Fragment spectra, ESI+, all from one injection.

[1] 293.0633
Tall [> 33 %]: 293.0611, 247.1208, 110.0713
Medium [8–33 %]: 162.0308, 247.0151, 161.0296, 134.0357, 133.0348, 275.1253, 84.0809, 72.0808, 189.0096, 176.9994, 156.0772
By mass alone: 156.0772 C6H10N3O2+, 110.0713 C5H8N3+, 84.0809 C5H10N+, 72.0808 C4H10N+. Possible markers: 110.0713 (histidine immonium), 84.0809 (lysine or pipecolate immonium). No formula scored well. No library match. Retention time: 0.3 min.

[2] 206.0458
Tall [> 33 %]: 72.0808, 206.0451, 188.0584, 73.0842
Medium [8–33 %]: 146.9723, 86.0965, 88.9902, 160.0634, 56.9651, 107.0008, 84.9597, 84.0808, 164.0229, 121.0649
Tentative composition C5H13NNaO4S+. Another ion of the same compound would help confirm this. Retention time: 0.3 min.
Annotated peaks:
- 72.0808: C4H10N+
- 84.0808: C5H10N+
- 86.0965: C5H12N+
- 146.9723: C2H4NaO4S+ loss of C3H9N
- 206.0451: C5H13NNaO4S+ (precursor)

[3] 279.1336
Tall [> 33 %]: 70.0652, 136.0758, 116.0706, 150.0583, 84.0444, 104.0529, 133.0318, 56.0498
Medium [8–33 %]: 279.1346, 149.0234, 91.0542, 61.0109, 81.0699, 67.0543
[M+H]+ of C14H18N2O4; probably tyrosyl-proline, NC(Cc1ccc(O)cc1)C(=O)N1CCCC1C(=O)O or a near isomer. Retention time: 1.0 min.
Chance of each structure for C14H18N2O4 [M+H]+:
- tyrosyl-proline, NC(Cc1ccc(O)cc1)C(=O)N1CCCC1C(=O)O, p=89%
- other, p=11%
Annotated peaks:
- 56.0498: C3H6N+
- 67.0543: C5H7+
- 70.0652: C4H8N+
- 81.0699: C6H9+
- 84.0444: C4H6NO+
- 91.0542: C7H7+
- 116.0706: C5H10NO2+
- 136.0758: C8H10NO+
- 149.0234: C8H5O3+
- 279.1346: C14H19N2O4+ (precursor)

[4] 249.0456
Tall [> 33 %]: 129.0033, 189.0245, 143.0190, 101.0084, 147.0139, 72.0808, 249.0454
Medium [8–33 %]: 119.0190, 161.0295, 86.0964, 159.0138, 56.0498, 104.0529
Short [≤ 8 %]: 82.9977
Losses from the precursor: C2H4O2 to 189.0245. By mass alone: 56.0498 C3H6N+. No formula scored well. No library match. Retention time: 1.1 min.

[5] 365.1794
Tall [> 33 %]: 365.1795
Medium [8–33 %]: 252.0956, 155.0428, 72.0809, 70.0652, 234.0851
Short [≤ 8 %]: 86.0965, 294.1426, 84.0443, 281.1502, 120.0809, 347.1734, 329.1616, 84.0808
Tentative composition C15H26N4NaO5+. Retention time: 2.0 min.
Annotated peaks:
- 70.0652: C4H8N+
- 72.0809: C4H10N+
- 84.0443: C4H6NO+
- 84.0808: C5H10N+
- 86.0965: C5H12N+
- 120.0809: C8H10N+
- 155.0428: C4H8N2NaO3+
- 234.0851: C9H13N3NaO3+
- 252.0956: C9H15N3NaO4+
- 281.1502: C14H21N2O4+ loss of CH5N2NaO
- 294.1426: C12H21N3NaO4+ loss of C3H5NO
- 365.1795: C15H26N4NaO5+ (precursor)

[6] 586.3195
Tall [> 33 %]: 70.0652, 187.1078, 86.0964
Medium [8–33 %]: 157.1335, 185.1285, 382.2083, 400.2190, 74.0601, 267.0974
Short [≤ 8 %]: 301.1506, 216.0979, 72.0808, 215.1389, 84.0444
Ion C25H44N7O9+, likely [M+H]+ of C25H43N7O9; structure open. Retention time: 2.2 min.
Annotated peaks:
- 70.0652: C4H8N+
- 72.0808: C4H10N+
- 74.0601: C3H8NO+
- 84.0444: C4H6NO+
- 86.0964: C5H12N+
- 157.1335: C8H17N2O+
- 185.1285: C9H17N2O2+
- 187.1078: C8H15N2O3+
- 215.1389: C10H19N2O3+
- 216.0979: C8H14N3O4+
- 267.0974: C12H15N2O5+
- 301.1506: C12H21N4O5+
- 400.2190: C17H30N5O6+

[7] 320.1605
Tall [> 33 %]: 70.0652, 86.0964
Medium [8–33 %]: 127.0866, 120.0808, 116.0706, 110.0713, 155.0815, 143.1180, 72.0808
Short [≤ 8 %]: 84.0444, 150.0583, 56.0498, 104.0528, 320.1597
Tentative composition C16H22N3O4+. Retention time: 2.2 min.
Chance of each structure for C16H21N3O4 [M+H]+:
- Pro-Gly-Phe, O=C(CNC(=O)C1CCCN1)NC(Cc1ccccc1)C(=O)O, p=13%
- Phe-Pro-Gly, NC(Cc1ccccc1)C(=O)N1CCCC1C(=O)NCC(=O)O, p=8%
- Gly-Pro-Phe, NCC(=O)N1CCCC1C(=O)NC(Cc1ccccc1)C(=O)O, p=6%
- other, p=73%
Annotated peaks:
- 56.0498: C3H6N+
- 70.0652: C4H8N+
- 72.0808: C4H10N+
- 84.0444: C4H6NO+
- 86.0964: C5H12N+
- 110.0713: C5H8N3+
- 116.0706: C5H10NO2+
- 120.0808: C8H10N+
- 127.0866: C6H11N2O+
- 143.1180: C7H15N2O+
- 155.0815: C7H11N2O2+
- 320.1597: C16H22N3O4+ (precursor)

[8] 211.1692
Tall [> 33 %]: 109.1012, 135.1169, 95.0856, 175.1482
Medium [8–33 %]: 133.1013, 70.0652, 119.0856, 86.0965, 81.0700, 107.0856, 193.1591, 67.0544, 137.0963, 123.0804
Losses from the precursor: H2O to 193.1591, 2 H2O to 175.1482. By mass alone: 137.0963 C9H13O+, 135.1169 C10H15+, 123.0804 C8H11O+, 109.1012 C8H13+, 107.0856 C8H11+, 95.0856 C7H11+, 81.0700 C6H9+, 67.0544 C5H7+. No formula scored well. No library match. Retention time: 2.4 min.

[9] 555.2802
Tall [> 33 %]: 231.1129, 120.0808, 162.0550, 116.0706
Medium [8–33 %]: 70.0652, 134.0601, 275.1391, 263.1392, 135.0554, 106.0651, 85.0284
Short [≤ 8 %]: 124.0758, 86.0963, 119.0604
Tentative composition C29H39N4O7+. Retention time: 2.6 min.
Annotated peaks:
- 70.0652: C4H8N+
- 85.0284: C4H5O2+
- 86.0963: C5H12N+
- 106.0651: C7H8N+
- 116.0706: C5H10NO2+
- 119.0604: C7H7N2+
- 120.0808: C8H10N+
- 124.0758: C7H10NO+
- 134.0601: C8H8NO+
- 135.0554: C7H7N2O+
- 162.0550: C9H8NO2+
- 231.1129: C13H15N2O2+
- 263.1392: C14H19N2O3+
- 275.1391: C15H19N2O3+

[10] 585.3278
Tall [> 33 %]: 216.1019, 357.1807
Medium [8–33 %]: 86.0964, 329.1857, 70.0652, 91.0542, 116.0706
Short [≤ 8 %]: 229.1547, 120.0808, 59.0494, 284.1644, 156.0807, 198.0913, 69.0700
Tentative composition C31H45N4O7+. Another ion of the same compound would help confirm this. Retention time: 2.7 min.
Annotated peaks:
- 59.0494: C3H7O+
- 70.0652: C4H8N+
- 86.0964: C5H12N+
- 91.0542: C7H7+
- 116.0706: C5H10NO2+
- 120.0808: C8H10N+
- 156.0807: C11H10N+
- 216.1019: C13H14NO2+
- 229.1547: C11H21N2O3+
- 284.1644: C18H22NO2+
- 329.1857: C19H25N2O3+
- 357.1807: C20H25N2O4+

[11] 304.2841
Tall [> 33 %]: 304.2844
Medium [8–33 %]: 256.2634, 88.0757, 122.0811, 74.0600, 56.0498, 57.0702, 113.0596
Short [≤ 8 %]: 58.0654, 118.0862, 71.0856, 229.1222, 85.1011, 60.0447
[M+H]+ of C17H37NO3; a weak lead is N,N-bis(2-hydroxyethyl)tridecan-1-amine oxide, CCCCCCCCCCCCC[N+]([O-])(CCO)CCO or something close to it. Likely class: Organonitrogen compounds. Retention time: 2.7 min.
Chance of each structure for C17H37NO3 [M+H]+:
- N,N-bis(2-hydroxyethyl)tridecan-1-amine oxide, CCCCCCCCCCCCC[N+]([O-])(CCO)CCO, p=55%
- other, p=45%
Annotated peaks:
- 56.0498: C3H6N+
- 57.0702: C4H9+
- 58.0654: C3H8N+
- 60.0447: C2H6NO+
- 71.0856: C5H11+
- 74.0600: C3H8NO+
- 85.1011: C6H13+
- 88.0757: C4H10NO+
- 113.0596: C6H9O2+
- 118.0862: C5H12NO2+
- 122.0811: C4H12NO3+
- 256.2634: C16H34NO+ loss of CH4O2
- 304.2844: C17H38NO3+ (precursor)

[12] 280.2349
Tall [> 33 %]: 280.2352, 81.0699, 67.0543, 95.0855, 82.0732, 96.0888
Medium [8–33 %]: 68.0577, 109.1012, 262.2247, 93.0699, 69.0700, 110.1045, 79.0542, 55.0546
Composition C18H31O2+; not identified further. What was isolated is the M+1 isotope of that ion. Retention time: 2.8 min.

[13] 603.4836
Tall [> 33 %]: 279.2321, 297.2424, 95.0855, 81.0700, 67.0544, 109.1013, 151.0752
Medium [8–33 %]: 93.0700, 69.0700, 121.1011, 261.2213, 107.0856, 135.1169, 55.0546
By mass alone: 135.1169 C10H15+, 121.1011 C9H13+, 109.1013 C8H13+, 107.0856 C8H11+, 95.0855 C7H11+, 93.0700 C7H9+, 81.0700 C6H9+, 69.0700 C5H9+, 67.0544 C5H7+, 55.0546 C4H7+. Tentative formulas, best first: C35H63N4O4+ (score 0.20, explains 100%). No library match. Retention time: 2.9 min.

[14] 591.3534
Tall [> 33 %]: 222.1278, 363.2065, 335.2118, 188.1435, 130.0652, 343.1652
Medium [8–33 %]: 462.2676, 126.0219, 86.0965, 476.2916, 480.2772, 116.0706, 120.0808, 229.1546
By mass alone: 130.0652 C9H8N+, 120.0808 C8H10N+, 116.0706 C5H10NO2+, 86.0965 C5H12N+. Possible markers: 130.0652 (indole methylene), 120.0808 (phenylalanine immonium), 86.0965 (leucine or isoleucine immonium). Tentative formulas, best first: C34H47N4O5+ (score 0.12, explains 95%). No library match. Retention time: 2.9 min.

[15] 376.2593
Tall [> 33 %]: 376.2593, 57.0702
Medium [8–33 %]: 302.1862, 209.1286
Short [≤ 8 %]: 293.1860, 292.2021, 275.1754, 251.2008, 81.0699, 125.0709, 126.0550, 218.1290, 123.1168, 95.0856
[M+H]+ of C21H33N3O3, probably CC(C)(C)C(=O)Nc1cc(NC(=O)C(C)(C)C)cc(NC(=O)C(C)(C)C)c1. Retention time: 3.0 min.
Chance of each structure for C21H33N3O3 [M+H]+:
- CC(C)(C)C(=O)Nc1cc(NC(=O)C(C)(C)C)cc(NC(=O)C(C)(C)C)c1, p=73%
- other, p=27%
Annotated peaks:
- 57.0702: C4H9+ from *C(C)(C)C
- 81.0699: C6H9+
- 95.0856: C7H11+
- 123.1168: C9H15+
- 125.0709: C6H9N2O+
- 126.0550: C6H8NO2+
- 209.1286: C11H17N2O2+
- 218.1290: C12H16N3O+
- 251.2008: C16H27O2+
- 275.1754: C16H23N2O2+ from *c1cc(NC(=O)C(C)(C)C)cc(NC(=O)C(C)(C)C)c1
- 292.2021: C16H26N3O2+ from *Nc1cc(NC(=O)C(C)(C)C)cc(NC(=O)C(C)(C)C)c1
- 293.1860: C16H25N2O3+ loss of C5H9N
- 302.1862: C17H24N3O2+ loss of C4H10O
- 376.2593: C21H34N3O3+ (precursor)

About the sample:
Source: Mus musculus
Mass spectrometer: Q Exactive
Preparation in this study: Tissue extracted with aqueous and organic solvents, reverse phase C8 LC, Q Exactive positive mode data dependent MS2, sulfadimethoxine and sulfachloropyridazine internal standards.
Run details: time: 12 days post infection; material: small intestine contents; method: C8 reverse phase, positive mode, Q Exactive ddMS2; treatment: uninfected control
Dataset: Mice GIMap Small-Intestine Positive
